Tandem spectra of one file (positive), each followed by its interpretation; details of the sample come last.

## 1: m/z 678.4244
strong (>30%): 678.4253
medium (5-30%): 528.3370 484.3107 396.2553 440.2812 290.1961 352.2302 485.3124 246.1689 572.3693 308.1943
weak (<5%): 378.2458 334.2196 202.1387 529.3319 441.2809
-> Candidate ion formulas, none certain: C34H64NO10S+ (95% of fragment height). Observed at 3.7 min.

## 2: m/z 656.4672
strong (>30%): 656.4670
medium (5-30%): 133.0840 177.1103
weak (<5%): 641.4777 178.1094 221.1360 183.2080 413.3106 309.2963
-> Ion formula probably C33H62N5O8+. Another ion of the same compound would help confirm this. Confidence 0.54. Observed at 9.1 min.
Assigned peaks: 178.1094 C8H12N5+; 413.3106 C21H41N4O4+

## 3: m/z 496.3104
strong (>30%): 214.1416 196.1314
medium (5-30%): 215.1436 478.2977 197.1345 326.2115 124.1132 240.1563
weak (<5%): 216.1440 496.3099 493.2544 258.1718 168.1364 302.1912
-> Mass differences fit H2O to 478.2977. Candidate ion formulas, none certain: C27H46NO5S+ (96% of fragment height). Assuming C27H46NO5S+: main product ions: 478.2977 C27H44NO4S+, 326.2115 C18H32NO2S+, 214.1416 C11H20NO3+, 196.1314 C11H18NO2+, 124.1132 C8H14N+. Observed at 4.5 min.

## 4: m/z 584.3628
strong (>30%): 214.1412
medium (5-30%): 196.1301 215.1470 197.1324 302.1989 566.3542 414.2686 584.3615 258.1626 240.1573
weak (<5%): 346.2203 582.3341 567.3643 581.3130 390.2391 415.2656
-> Candidate ion formulas, none certain: C31H54NO7S+ (91% of fragment height). Observed at 4.6 min.

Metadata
Source given for the study: Homo sapiens
Mass spectrometer: maXis
Material: child mattress dust
Study: Mattress Dust
Tags: asthma
Repository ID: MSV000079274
